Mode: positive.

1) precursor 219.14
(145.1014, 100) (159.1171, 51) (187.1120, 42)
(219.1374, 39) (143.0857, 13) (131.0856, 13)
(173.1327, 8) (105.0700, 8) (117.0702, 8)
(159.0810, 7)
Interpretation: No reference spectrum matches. No confident formula. Low-mass fragments fit 159.1171 C12H15+, 145.1014 C11H13+, 143.0857 C11H11+. RT = 5.9 min

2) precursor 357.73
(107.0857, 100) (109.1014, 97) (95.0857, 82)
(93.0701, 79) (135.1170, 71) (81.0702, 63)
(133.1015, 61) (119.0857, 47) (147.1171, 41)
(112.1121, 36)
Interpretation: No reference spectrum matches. No confident formula. Low-mass fragments fit 109.1014 C8H13+, 107.0857 C8H11+, 95.0857 C7H11+. RT = 7.2 min

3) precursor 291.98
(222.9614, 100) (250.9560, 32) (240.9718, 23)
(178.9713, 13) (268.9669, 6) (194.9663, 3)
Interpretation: Reads as inorganic or metal-containing ion. (p = 0.65). RT = 8.1 min

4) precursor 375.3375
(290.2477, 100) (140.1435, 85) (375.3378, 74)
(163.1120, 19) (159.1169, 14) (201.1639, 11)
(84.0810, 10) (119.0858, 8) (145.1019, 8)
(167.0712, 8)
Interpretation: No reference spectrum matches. No confident formula. Low-mass fragments fit 163.1120 C11H15O+, 159.1169 C12H15+, 140.1435 C9H18N+. RT = 6.7 min

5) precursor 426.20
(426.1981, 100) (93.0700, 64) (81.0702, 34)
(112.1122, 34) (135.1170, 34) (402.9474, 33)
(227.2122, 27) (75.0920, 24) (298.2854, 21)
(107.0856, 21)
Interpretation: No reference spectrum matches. No confident formula. Low-mass fragments fit 112.1122 C7H14N+, 93.0700 C7H9+, 81.0702 C6H9+. RT = 6.5 min

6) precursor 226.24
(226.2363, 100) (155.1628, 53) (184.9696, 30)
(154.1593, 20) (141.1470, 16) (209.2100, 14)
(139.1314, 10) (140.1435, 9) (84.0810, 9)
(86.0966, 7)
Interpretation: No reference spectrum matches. No confident formula. Low-mass fragments fit 154.1593 C10H20N+. RT = 8.6 min

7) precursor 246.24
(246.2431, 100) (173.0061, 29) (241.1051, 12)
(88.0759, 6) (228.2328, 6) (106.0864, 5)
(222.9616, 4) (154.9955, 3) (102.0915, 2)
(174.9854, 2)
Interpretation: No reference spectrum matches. No confident formula. RT = 7.2 min

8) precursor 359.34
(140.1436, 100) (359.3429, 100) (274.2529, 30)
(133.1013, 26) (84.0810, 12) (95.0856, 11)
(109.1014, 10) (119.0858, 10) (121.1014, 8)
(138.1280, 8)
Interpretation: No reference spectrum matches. No confident formula. Low-mass fragments fit 140.1436 C9H18N+, 133.1013 C10H13+, 84.0810 C5H10N+. RT = 7.5 min

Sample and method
Study organism: Pseudonitzschia
Acquired on: Q-Exactive
Study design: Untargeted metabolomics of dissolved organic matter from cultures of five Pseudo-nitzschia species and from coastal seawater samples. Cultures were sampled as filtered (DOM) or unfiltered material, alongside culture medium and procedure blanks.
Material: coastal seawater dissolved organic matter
Extract: unfiltered
Setting: coastal seawater site
Dataset: Pseudonitzschia Metabolomes
Tags: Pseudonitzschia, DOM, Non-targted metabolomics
